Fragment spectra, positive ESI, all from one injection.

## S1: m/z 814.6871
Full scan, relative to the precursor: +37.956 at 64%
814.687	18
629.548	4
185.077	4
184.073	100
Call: [M+H]+ of SM 42:2;O2, C47H93N2O6P. What was isolated is the M+1 isotope of that ion. Confidence 0.91. Retention time: 9.0 min. Collision energy 21.

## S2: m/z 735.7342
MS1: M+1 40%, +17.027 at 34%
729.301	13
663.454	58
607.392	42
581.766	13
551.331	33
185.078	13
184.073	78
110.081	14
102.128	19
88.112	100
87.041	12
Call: Formula: undetermined. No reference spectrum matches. Retention time: 9.0 min. Collision energy 21.

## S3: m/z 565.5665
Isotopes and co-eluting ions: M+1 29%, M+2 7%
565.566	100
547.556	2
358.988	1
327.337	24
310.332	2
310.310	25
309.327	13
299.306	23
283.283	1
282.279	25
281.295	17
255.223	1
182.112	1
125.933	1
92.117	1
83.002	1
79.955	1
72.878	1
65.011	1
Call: Likely N-[2-(hexadecanoylamino)ethyl]octadecanamide, CCCCCCCCCCCCCCCCCC(=O)NCCNC(=O)CCCCCCCCCCCCCCC or a close isomer (C36H72N2O2, [M+H]+). Confidence 0.72. Retention time: 9.0 min. Collision energy 21.
Candidates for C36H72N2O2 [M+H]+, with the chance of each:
- N-[2-(hexadecanoylamino)ethyl]octadecanamide, CCCCCCCCCCCCCCCCCC(=O)NCCNC(=O)CCCCCCCCCCCCCCC (0.72)
- something else (0.28)
Peak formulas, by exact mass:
- 281.295 C18H37N2+
- 282.279 C18H36NO+
- 299.306 C18H39N2O+
- 309.327 C20H41N2+
- 310.310 C20H40NO+
- 327.337 C20H43N2O+
- 547.556 C36H71N2O+
- 565.566 C36H73N2O2+ (precursor)

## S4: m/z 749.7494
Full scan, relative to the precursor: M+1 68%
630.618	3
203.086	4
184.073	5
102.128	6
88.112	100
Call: Candidate ion formulas, none certain: C48H97N2O3+ 0.54. The first would be C48H96N2O3 as [M+H]+. If C48H97N2O3+: assigned ions: 102.128 C6H16N+, 88.112 C5H14N+. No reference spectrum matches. Retention time: 9.0 min. Collision energy 21.

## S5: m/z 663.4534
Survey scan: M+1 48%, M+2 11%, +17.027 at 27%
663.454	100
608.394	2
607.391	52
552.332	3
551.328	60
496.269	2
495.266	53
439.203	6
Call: [M+H]+ of C42H63O4P, probably Tris(2,4-di-tert-butylphenyl)phosphate, CC(C)(C)c1ccc(OP(=O)(Oc2ccc(C(C)(C)C)cc2C(C)(C)C)Oc2ccc(C(C)(C)C)cc2C(C)(C)C)c(C(C)(C)C)c1. Likely class: Organic phosphoric acids and derivatives. Confidence 0.81. Retention time: 9.0 min. Collision energy 21.
Candidates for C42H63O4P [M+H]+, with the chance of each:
- Tris(2,4-di-tert-butylphenyl)phosphate, CC(C)(C)c1ccc(OP(=O)(Oc2ccc(C(C)(C)C)cc2C(C)(C)C)Oc2ccc(C(C)(C)C)cc2C(C)(C)C)c(C(C)(C)C)c1 (0.81)
- something else (0.19)
Peak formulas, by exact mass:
- 439.203 C26H32O4P+
- 495.266 C30H40O4P+
- 551.328 C34H48O4P+
- 607.391 C38H56O4P+
- 663.454 C42H64O4P+ (precursor)

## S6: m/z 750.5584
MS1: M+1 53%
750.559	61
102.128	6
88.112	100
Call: Candidate ion formulas, none certain: C47H77NO4P+ 0.50. If C47H77NO4P+: assigned ions: 102.128 C6H16N+, 88.112 C5H14N+. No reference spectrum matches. Retention time: 9.0 min. Collision energy 21.

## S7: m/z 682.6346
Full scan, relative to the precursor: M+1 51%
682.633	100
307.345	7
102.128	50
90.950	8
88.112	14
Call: Tentative composition C42H84NO5+. This scan alone may not settle the call. Confidence 0.87. Retention time: 9.0 min. Collision energy 21.
Peak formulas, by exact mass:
- 88.112 C5H14N+
- 102.128 C6H16N+
- 682.633 C42H84NO5+ (precursor)

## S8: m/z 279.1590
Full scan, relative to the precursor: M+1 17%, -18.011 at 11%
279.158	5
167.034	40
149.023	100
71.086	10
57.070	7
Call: [M+H]+ of C16H22O4; best candidate, uncertain: MEHP, CCCCC(CC)COC(=O)c1ccccc1C(=O)O. Likely class: Benzene and substituted derivatives. Confidence 0.67. Retention time: 9.0 min. Collision energy 21.
Candidates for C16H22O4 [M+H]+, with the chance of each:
- MEHP, CCCCC(CC)COC(=O)c1ccccc1C(=O)O (0.67)
- Octyl hydrogen phthalate, CCCCCCCCOC(=O)c1ccccc1C(=O)O (0.04)
- something else (0.29)
Peak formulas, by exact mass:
- 57.070 C4H9+
- 71.086 C5H11+
- 149.023 C8H5O3+
- 167.034 C8H7O4+
- 279.158 C16H23O4+ (precursor)

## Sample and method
Sample origin: Homo sapiens; human cytomegalovirus
MS platform: Thermo Orbitrap Exploris 240
Material: cultured primary fibroblast cells
Strain: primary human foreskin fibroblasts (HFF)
Method: positive mode, reversed phase C18
Time: 72 hours post infection
Treatment: HCMV infection with vehicle (water)
Sample metadata: dna synthesis inhibtor: H20 Time
Project: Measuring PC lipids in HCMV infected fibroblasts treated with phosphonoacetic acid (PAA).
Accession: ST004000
